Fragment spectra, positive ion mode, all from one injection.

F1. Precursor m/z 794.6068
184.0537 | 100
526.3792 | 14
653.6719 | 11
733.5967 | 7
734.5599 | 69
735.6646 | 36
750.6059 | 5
Best ion formula, uncertain: C46H85NO7P+. A better scan would help confirm this. Elutes at 21.7 min.

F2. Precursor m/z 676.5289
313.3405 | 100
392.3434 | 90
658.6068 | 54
Composition C37H75NO7P+; not identified further. A better scan would help confirm this. Some main peaks are unassigned, so the spectrum may be mixed. Elutes at 21.8 min.

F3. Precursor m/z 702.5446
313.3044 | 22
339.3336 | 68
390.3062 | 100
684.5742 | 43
Best ion formula, uncertain: C39H77NO7P+. A better scan would help confirm this. Some main peaks are unassigned, so the spectrum may be mixed. Elutes at 21.9 min.

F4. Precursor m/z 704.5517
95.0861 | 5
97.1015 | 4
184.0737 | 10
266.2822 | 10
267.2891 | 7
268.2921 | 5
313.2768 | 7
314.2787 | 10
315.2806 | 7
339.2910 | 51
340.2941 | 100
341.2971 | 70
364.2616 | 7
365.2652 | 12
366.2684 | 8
Best ion formula, uncertain: C39H77NO7P+. The selected precursor is its M+2 isotope peak. Elutes at 21.9 min.

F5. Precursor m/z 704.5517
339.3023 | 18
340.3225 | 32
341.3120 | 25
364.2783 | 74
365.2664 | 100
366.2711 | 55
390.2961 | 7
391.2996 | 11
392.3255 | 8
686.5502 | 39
Best ion formula, uncertain: C39H77NO7P+. The selected precursor is its M+2 isotope peak. Elutes at 21.9 min.

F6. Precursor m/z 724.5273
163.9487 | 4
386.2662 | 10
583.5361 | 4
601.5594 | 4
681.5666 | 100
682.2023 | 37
Composition C39H76NNaO7P+; not identified further. A better scan would help confirm this. Some main peaks are unassigned, so the spectrum may be mixed. Elutes at 21.9 min.

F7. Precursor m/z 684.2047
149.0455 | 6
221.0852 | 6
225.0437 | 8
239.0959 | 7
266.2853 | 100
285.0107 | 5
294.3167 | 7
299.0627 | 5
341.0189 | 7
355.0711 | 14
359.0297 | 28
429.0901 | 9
Reads as siloxane background ion. Confidence 0.95. Elutes at 22.0 min.

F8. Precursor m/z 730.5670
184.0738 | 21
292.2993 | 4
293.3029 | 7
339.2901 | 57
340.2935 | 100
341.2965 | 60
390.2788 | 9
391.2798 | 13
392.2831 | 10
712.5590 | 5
Best ion formula, uncertain: C41H79NO7P+. The selected precursor is its M+2 isotope peak. Confidence 0.65. Elutes at 22.0 min.

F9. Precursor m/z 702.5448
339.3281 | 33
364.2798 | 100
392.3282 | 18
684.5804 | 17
Composition C39H77NO7P+; not identified further. A better scan would help confirm this. Elutes at 22.0 min.

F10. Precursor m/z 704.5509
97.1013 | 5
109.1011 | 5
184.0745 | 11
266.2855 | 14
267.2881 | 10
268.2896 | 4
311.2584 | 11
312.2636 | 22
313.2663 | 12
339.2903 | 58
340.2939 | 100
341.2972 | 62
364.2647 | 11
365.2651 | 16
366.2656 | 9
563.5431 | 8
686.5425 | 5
By mass alone: 109.1011 C8H13+, 97.1013 C7H13+. Elutes at 22.0 min.

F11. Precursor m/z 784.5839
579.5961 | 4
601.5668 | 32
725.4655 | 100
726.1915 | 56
Best ion formula, uncertain: C42H84NNaO8P+. A better scan would help confirm this. Some main peaks are unassigned, so the spectrum may be mixed. Elutes at 22.1 min.

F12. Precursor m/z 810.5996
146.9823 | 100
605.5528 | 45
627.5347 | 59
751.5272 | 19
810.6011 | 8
Composition C44H86NNaO8P+; not identified further. A better scan would help confirm this. Confidence 0.92. Elutes at 22.2 min.
Assigned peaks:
  810.6011: precursor
  751.5272: C41H77NaO8P+ (loss of C3H9N)
  605.5528: C39H73O4+
  146.9823: C2H5NaO4P+

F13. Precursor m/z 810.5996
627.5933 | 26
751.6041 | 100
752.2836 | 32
Composition C44H86NNaO8P+; not identified further. A better scan would help confirm this. Elutes at 22.2 min.

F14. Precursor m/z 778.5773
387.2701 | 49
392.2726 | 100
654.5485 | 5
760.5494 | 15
Best ion formula, uncertain: C45H81NO7P+. Class: Glycerophospholipids. A better scan would help confirm this. Confidence 0.85. Elutes at 22.2 min.
Assigned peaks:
  654.5485: C42H72NO4+ (loss of C3H9O3P)
  387.2701: C28H35O+

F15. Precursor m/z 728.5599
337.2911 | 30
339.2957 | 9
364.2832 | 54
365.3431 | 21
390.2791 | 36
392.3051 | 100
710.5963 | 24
Best ion formula, uncertain: C41H79NO7P+. Confidence 0.74. Elutes at 22.3 min.
Assigned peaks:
  365.3431: C24H45O2+
  337.2911: C25H37+

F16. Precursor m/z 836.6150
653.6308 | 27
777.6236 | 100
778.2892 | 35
Best ion formula, uncertain: C46H88NNaO8P+. A better scan would help confirm this. Elutes at 22.3 min.

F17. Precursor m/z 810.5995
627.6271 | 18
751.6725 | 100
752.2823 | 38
Best ion formula, uncertain: C44H86NNaO8P+. A better scan would help confirm this. Some main peaks are unassigned, so the spectrum may be mixed. Elutes at 22.4 min.

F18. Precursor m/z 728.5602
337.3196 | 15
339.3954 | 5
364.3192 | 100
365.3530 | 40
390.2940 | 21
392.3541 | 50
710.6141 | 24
Best ion formula, uncertain: C41H79NO7P+. A better scan would help confirm this. Elutes at 22.4 min.

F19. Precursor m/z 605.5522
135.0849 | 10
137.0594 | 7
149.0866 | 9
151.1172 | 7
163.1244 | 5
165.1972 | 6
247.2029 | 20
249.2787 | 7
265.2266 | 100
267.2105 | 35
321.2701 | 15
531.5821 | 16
Composition C39H73O4+; not identified further. A better scan would help confirm this. Some main peaks are unassigned, so the spectrum may be mixed. Elutes at 22.5 min.

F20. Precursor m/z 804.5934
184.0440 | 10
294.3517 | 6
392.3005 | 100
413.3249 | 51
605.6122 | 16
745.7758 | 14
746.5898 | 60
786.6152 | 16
Best ion formula, uncertain: C47H83NO7P+. A better scan would help confirm this. Elutes at 22.5 min.

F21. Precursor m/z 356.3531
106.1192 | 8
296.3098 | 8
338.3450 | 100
Composition C22H46NO2+; not identified further. Elutes at 22.6 min.

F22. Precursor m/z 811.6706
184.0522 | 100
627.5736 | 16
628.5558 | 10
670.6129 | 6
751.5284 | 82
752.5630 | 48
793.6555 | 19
Best ion formula, uncertain: C47H92N2O6P+. A better scan would help confirm this. Elutes at 22.6 min.

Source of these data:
Source: Homo sapiens
Instrument: LTQ Orbitrap Velos
Preparation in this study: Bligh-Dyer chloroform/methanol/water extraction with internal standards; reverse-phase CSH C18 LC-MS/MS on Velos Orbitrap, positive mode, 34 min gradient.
Time: 48 h
Material: cells
Strain: HEK293T
Treatment: viral protein N plasmid
Title: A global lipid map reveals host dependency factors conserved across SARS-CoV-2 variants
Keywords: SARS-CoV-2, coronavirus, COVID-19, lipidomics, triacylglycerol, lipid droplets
